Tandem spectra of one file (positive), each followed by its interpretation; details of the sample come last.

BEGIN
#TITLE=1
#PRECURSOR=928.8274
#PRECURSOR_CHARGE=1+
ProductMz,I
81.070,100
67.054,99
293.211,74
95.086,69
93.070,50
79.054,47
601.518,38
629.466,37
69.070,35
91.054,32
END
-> Low-mass fragments fit 95.086 C7H11+, 93.070 C7H9+, 91.054 C7H7+, 81.070 C6H9+, 79.054 C6H7+, 69.070 C5H9+, 67.054 C5H7+. Commonly read as 91.054 (benzyl or tropylium), though other structures fit. Formula: undetermined. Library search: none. It comes off at 5.5 min.

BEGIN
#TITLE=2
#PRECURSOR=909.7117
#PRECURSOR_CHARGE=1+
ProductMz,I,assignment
909.710,100,precursor
67.054,35,C5H7+
81.070,34,C6H9+
95.085,24,C7H11+
335.218,22,C18H32NaO4+
93.070,14,C7H9+
79.054,14,C6H7+
69.070,12,C5H9+
109.101,11,C8H13+
71.085,9,C5H11+
END
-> Ion formula probably C55H98NaO8+. This ion alone may not settle the call. It comes off at 5.5 min.

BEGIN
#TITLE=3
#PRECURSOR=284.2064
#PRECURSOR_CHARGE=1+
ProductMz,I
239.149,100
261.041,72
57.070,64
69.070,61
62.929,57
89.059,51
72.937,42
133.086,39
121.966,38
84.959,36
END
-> Ion formula probably C12H30NO6+. The call may need more than this one scan. It comes off at 6.7 min.

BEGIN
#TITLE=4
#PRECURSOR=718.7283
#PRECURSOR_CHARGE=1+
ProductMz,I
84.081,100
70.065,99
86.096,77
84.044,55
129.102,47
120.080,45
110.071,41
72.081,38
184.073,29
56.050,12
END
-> Low-mass fragments fit 129.102 C6H13N2O+, 120.080 C8H10N+, 110.071 C5H8N3+, 86.096 C5H12N+, 84.081 C5H10N+, 84.044 C4H6NO+, 72.081 C4H10N+, 70.065 C4H8N+, 56.050 C3H6N+. Commonly read as 120.080 (phenylalanine immonium), 110.071 (histidine immonium), 84.081 (lysine or pipecolate immonium), though other structures fit. Formula: undetermined. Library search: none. It comes off at 5.9 min.

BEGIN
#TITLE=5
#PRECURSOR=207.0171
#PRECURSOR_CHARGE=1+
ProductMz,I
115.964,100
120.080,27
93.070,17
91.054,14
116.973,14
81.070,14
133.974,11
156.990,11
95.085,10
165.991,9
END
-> Formula: undetermined. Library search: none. It comes off at 6.0 min.

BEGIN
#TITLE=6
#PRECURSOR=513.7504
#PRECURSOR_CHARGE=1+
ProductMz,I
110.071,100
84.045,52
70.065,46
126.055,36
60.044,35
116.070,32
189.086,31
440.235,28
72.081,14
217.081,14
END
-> Low-mass fragments fit 126.055 C6H8NO2+, 116.070 C5H10NO2+, 110.071 C5H8N3+, 84.045 C4H6NO+, 72.081 C4H10N+, 70.065 C4H8N+, 60.044 C2H6NO+. Commonly read as 110.071 (histidine immonium), 84.045 (glutamate or glutamine fragment), 70.065 (proline immonium), though other structures fit. Formula: undetermined. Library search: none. It comes off at 1.2 min.

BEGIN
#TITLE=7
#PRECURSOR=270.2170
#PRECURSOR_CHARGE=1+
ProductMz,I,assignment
210.185,100,C13H24NO+ (CH4N2O lost)
227.211,38,C13H27N2O+ (HNCO lost)
81.070,15,C6H9+
67.054,13,C5H7+
95.085,13,C7H11+
93.070,9,C7H9+
56.050,8,C3H6N+
76.039,7,C2H6NO2+
55.055,7,C4H7+
135.117,6,C10H15+
END
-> Likely formula C14H27N3O2 ([M+H]+, ion C14H28N3O2+). This scan alone may not settle the call. It comes off at 2.5 min.

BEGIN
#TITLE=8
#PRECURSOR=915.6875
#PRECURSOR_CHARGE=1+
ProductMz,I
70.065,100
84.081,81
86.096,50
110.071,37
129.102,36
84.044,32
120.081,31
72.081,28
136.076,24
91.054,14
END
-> Low-mass fragments fit 136.076 C8H10NO+, 129.102 C6H13N2O+, 120.081 C8H10N+, 110.071 C5H8N3+, 91.054 C7H7+, 86.096 C5H12N+, 84.081 C5H10N+, 84.044 C4H6NO+, 72.081 C4H10N+, 70.065 C4H8N+. Commonly read as 136.076 (tyrosine immonium), 120.081 (phenylalanine immonium), 110.071 (histidine immonium), though other structures fit. Formula: undetermined. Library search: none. It comes off at 5.9 min.

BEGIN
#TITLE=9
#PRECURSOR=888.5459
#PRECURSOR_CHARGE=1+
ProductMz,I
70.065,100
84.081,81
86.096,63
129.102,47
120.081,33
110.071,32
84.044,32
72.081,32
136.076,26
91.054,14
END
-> Low-mass fragments fit 136.076 C8H10NO+, 129.102 C6H13N2O+, 120.081 C8H10N+, 110.071 C5H8N3+, 91.054 C7H7+, 86.096 C5H12N+, 84.081 C5H10N+, 84.044 C4H6NO+, 72.081 C4H10N+, 70.065 C4H8N+. Commonly read as 136.076 (tyrosine immonium), 120.081 (phenylalanine immonium), 110.071 (histidine immonium), though other structures fit. Formula: undetermined. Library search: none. It comes off at 5.8 min.

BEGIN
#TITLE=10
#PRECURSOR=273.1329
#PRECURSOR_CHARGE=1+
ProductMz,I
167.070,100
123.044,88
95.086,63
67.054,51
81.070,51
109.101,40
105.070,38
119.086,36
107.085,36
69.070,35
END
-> Ranked ion formulas (unconfirmed): C13H21O6+, score 0.87. The first would be C13H20O6 as [M+H]+. Under C13H21O6+: fragment formulas: 167.070 C9H11O3+, 123.044 C7H7O2+, 119.086 C9H11+, 109.101 C8H13+, 107.085 C8H11+, 105.070 C8H9+, 95.086 C7H11+, 81.070 C6H9+, 69.070 C5H9+, 67.054 C5H7+. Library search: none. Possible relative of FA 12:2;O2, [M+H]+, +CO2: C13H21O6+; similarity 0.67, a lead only. It comes off at 0.2 min.

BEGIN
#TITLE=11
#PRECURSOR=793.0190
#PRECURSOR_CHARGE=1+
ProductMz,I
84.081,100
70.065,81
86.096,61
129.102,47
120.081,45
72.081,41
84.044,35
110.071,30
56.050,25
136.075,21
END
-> Low-mass fragments fit 136.075 C8H10NO+, 129.102 C6H13N2O+, 120.081 C8H10N+, 110.071 C5H8N3+, 86.096 C5H12N+, 84.081 C5H10N+, 84.044 C4H6NO+, 72.081 C4H10N+, 70.065 C4H8N+, 56.050 C3H6N+. Commonly read as 136.075 (tyrosine immonium), 120.081 (phenylalanine immonium), 110.071 (histidine immonium), though other structures fit. Formula: undetermined. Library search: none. It comes off at 2.5 min.

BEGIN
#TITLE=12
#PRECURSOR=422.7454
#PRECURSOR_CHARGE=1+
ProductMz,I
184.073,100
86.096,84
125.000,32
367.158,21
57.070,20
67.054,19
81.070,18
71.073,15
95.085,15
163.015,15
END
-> Low-mass fragments fit 95.085 C7H11+, 86.096 C5H12N+, 81.070 C6H9+, 67.054 C5H7+, 57.070 C4H9+. Formula: undetermined. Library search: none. It comes off at 5.7 min.

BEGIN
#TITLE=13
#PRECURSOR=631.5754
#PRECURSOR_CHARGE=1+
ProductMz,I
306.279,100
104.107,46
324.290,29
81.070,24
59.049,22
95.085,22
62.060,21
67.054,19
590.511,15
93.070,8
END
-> Ranked ion formulas (unconfirmed): C40H75N2O3+, score 0.52. Under C40H75N2O3+: main product ions: 324.290 C20H38NO2+, 306.279 C20H36NO+, 104.107 C5H14NO+, 95.085 C7H11+, 93.070 C7H9+, 81.070 C6H9+, 67.054 C5H7+, 62.060 C2H8NO+, 59.049 C3H7O+. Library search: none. It comes off at 4.2 min.

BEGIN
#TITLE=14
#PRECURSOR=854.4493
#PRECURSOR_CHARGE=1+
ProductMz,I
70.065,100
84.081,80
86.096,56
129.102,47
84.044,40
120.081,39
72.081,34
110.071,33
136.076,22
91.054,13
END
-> Low-mass fragments fit 136.076 C8H10NO+, 129.102 C6H13N2O+, 120.081 C8H10N+, 110.071 C5H8N3+, 91.054 C7H7+, 86.096 C5H12N+, 84.081 C5H10N+, 84.044 C4H6NO+, 72.081 C4H10N+, 70.065 C4H8N+. Commonly read as 136.076 (tyrosine immonium), 120.081 (phenylalanine immonium), 110.071 (histidine immonium), though other structures fit. Formula: undetermined. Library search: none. It comes off at 5.9 min.

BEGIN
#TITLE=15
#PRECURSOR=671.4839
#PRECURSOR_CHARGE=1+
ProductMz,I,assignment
671.484,100,precursor
59.049,46,C3H7O+
335.218,29,C18H32NaO4+
81.070,13,C6H9+
57.034,11,C3H5O+
67.054,11,C5H7+
391.244,9,C21H36NaO5+
87.044,8,C4H7O2+
95.085,8,C7H11+
69.070,7,C5H9+
END
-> Ion formula probably C39H68NaO7+. The call may need more than this one scan. It comes off at 3.6 min.

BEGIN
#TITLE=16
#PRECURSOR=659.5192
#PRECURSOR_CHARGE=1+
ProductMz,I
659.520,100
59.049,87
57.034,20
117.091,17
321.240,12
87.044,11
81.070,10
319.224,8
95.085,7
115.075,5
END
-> Low-mass fragments fit 117.091 C6H13O2+, 115.075 C6H11O2+, 95.085 C7H11+, 87.044 C4H7O2+, 81.070 C6H9+, 59.049 C3H7O+, 57.034 C3H5O+. Ranked ion formulas (unconfirmed): C39H72NaO6+, score 0.08. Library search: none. It comes off at 4.2 min.

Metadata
Sample origin: Mus musculus
MS platform: Q Exactive
Preparation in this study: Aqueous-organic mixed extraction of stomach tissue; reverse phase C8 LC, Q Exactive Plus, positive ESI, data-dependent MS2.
Time: 12 days
Material: stomach tissue
Stomach position: right
Health: uninfected
Method: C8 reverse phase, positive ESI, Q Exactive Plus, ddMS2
Project: Mice GIMap Stomach Positive
